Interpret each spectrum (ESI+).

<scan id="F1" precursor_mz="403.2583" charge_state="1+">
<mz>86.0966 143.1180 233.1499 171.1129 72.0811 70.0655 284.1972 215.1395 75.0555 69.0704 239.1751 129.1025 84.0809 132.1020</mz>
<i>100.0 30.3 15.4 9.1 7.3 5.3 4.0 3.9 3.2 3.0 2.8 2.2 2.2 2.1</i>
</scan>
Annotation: Low-mass fragments fit 171.1129 C8H15N2O2+, 143.1180 C7H15N2O+, 86.0966 C5H12N+, 72.0811 C4H10N+, 70.0655 C4H8N+. Candidate ion formulas, none certain: C23H35N2O4+ (91% of fragment height). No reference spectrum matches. RT = 2.6 min

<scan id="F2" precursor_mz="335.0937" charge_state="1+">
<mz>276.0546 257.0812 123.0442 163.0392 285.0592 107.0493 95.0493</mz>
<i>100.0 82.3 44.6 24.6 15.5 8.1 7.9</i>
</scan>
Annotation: Tentative composition C17H19O5S+. (p = 0.61). RT = 6.8 min.
Structure candidates for C17H18O5S [M+H]+, most likely first: 0.16 OCCSC1c2ccc(O)cc2OC(c2ccc(O)cc2)C1O (in silico) | 0.84 something else

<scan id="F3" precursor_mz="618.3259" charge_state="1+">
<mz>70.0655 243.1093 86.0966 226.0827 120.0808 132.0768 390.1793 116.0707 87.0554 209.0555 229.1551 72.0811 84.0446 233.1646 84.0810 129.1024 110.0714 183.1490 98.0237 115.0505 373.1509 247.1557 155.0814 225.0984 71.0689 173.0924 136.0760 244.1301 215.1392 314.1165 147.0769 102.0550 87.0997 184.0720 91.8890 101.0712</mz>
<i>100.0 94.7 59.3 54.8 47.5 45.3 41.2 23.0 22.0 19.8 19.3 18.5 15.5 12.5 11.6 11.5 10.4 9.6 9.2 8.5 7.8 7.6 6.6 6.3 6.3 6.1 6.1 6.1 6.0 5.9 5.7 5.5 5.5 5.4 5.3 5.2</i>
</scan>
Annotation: Low-mass fragments fit 120.0808 C8H10N+, 116.0707 C5H10NO2+, 87.0554 C3H7N2O+, 86.0966 C5H12N+, 70.0655 C4H8N+. No confident formula. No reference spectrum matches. RT = 4.8 min

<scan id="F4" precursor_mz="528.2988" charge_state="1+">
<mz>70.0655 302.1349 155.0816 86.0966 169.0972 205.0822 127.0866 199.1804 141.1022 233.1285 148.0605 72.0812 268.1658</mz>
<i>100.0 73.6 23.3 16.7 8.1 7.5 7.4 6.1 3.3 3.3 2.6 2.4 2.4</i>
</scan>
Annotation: Low-mass fragments fit 169.0972 C8H13N2O2+, 155.0816 C7H11N2O2+, 127.0866 C6H11N2O+, 86.0966 C5H12N+, 70.0655 C4H8N+. No confident formula. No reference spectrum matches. RT = 3.5 min

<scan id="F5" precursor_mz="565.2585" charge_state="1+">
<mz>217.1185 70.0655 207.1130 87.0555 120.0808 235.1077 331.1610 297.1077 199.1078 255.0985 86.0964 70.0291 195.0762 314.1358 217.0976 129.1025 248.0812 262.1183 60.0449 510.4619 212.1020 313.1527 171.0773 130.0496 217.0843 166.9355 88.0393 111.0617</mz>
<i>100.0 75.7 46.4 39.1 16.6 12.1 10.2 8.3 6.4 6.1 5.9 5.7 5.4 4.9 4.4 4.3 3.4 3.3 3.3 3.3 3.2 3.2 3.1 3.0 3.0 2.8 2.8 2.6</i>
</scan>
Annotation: Low-mass fragments fit 120.0808 C8H10N+, 87.0555 C3H7N2O+, 86.0964 C5H12N+, 70.0655 C4H8N+, 70.0291 C3H4NO+. Candidate ion formulas, none certain: C28H41N2O8S+ (92% of fragment height); C20H37N8O11+ (97% of fragment height). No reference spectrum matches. RT = 2.3 min

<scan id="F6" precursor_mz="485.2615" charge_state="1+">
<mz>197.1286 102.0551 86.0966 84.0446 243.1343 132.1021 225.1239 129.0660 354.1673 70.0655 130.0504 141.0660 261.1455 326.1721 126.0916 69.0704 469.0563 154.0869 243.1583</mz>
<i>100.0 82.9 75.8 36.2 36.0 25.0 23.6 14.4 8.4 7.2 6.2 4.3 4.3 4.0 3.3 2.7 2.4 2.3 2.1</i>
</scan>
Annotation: Tentative composition C22H37N4O8+. (p = 0.90). RT = 6.1 min.
Structure candidates for C11H18N2O4 [2M+H]+, most likely first: 0.30 Pyroglutamylleucine, CC(C)CC(NC(=O)C1CCC(=O)N1)C(=O)O | 0.09 CC(C)CC1NC(=O)C(CCC(=O)O)NC1=O | 0.05 PyroglutamylIsoleucine, CCC(C)C(NC(=O)C1CCC(=O)N1)C(=O)O | 0.56 something else

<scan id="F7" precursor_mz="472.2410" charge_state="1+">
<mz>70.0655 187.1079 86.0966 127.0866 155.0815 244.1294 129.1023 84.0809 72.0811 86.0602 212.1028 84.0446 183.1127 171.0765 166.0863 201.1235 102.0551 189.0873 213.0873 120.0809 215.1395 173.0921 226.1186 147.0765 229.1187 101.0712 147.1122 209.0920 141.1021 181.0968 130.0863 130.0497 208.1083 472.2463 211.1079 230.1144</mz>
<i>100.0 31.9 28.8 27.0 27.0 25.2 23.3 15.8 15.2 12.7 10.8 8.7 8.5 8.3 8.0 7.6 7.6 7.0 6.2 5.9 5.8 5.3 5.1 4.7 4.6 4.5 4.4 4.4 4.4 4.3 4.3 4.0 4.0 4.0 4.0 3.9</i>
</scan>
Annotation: C20H34N5O8+; most likely C20H33N5O8 as [M+H]+. No structure assigned. (p = 0.90). RT = 1.1 min

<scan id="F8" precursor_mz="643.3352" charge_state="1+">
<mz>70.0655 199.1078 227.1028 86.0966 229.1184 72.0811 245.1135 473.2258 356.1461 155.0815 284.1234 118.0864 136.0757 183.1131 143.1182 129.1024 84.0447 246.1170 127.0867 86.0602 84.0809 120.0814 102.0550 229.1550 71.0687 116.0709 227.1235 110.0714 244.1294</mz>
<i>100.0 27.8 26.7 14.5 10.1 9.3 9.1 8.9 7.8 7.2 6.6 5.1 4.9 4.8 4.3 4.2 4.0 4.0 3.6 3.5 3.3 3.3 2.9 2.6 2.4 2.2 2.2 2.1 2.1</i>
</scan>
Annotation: Low-mass fragments fit 155.0815 C7H11N2O2+, 118.0864 C5H12NO2+, 86.0966 C5H12N+, 72.0811 C4H10N+, 70.0655 C4H8N+. No confident formula. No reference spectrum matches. RT = 4.2 min

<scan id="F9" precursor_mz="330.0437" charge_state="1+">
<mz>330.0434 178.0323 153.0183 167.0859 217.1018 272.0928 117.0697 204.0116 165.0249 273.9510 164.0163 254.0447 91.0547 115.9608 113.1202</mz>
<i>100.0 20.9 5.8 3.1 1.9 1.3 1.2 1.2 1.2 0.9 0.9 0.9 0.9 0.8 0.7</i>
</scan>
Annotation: Low-mass fragments fit 167.0859 C13H11+, 117.0697 C9H9+. Candidate ion formulas, none certain: C16H12NO5S+ (74% of fragment height). If right, neutral C16H11NO5S, [M+H]+. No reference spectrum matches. RT = 7.7 min

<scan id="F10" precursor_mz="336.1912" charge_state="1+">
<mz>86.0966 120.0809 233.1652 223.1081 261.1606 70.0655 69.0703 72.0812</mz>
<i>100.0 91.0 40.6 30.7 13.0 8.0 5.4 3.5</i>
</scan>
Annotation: Tentatively Leu-Phe-Gly, CC(C)CC(N)C(=O)NC(Cc1ccccc1)C(=O)NCC(=O)O or a related isomer (C17H25N3O4, [M+H]+). Likely class: Polypeptides. (p = 0.52). RT = 2.4 min.
Structure candidates for C17H25N3O4 [M+H]+, most likely first: 0.38 Leu-Phe-Gly, CC(C)CC(N)C(=O)NC(Cc1ccccc1)C(=O)NCC(=O)O | 0.07 Ile-Phe-Gly, CCC(C)C(N)C(=O)NC(Cc1ccccc1)C(=O)NCC(=O)O | 0.55 something else

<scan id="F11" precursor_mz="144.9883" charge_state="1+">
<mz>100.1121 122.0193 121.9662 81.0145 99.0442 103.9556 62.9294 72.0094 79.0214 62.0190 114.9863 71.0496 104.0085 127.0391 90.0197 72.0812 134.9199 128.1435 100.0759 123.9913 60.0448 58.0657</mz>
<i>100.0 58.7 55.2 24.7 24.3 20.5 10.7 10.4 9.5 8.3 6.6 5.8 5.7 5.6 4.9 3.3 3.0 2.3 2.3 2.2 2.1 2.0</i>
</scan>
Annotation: No confident formula. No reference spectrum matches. RT = 14.6 min

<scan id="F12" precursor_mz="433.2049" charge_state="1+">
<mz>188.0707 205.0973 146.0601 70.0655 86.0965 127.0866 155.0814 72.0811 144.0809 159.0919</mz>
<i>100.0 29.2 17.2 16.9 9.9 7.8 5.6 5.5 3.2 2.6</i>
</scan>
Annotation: Low-mass fragments fit 155.0814 C7H11N2O2+, 127.0866 C6H11N2O+, 86.0965 C5H12N+, 72.0811 C4H10N+, 70.0655 C4H8N+. No confident formula. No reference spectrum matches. RT = 1.6 min

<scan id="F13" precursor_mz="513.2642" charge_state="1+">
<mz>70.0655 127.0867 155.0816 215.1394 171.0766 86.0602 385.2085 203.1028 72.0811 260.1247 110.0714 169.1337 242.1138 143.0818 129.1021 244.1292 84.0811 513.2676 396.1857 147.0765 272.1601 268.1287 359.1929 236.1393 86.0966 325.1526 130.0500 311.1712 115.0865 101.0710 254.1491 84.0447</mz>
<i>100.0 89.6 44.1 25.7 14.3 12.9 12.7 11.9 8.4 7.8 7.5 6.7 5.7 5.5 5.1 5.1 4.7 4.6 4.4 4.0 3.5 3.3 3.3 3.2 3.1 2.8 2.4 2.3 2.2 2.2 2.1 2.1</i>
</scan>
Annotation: Low-mass fragments fit 171.0766 C7H11N2O3+, 155.0816 C7H11N2O2+, 127.0867 C6H11N2O+, 86.0602 C4H8NO+, 70.0655 C4H8N+. No confident formula. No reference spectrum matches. RT = 1.1 min

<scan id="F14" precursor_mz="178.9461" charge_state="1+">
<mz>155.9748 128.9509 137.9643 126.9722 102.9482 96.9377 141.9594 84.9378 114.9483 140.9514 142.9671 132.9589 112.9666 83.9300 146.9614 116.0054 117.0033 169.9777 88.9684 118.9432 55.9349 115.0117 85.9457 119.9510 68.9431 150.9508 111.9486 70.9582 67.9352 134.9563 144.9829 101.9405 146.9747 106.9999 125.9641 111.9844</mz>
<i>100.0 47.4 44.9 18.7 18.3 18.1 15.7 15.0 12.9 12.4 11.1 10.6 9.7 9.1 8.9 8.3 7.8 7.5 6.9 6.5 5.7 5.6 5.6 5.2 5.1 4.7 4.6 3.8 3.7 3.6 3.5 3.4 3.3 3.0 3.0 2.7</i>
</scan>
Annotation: Reads as inorganic or metal-containing ion. (p = 0.80). RT = 14.1 min

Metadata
Organism or sample type: Bacteroides thetaiotaomicron
Instrument: Q Exactive
Study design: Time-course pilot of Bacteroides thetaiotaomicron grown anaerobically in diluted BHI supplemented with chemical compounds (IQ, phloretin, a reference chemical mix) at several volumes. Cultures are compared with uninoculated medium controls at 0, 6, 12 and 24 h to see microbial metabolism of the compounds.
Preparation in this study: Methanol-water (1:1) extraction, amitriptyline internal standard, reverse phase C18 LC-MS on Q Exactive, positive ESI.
Setting: anaerobic
Medium: diluted BHI
Time: 12 h
Strain: VPI-5482
Extract: methanol-water (1:1)
Treatment: reference chemical mix
Dose: 50 uL
Material: culture supernatant
Method: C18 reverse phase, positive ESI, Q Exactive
Title: Bacteroides thetaiotaomicron
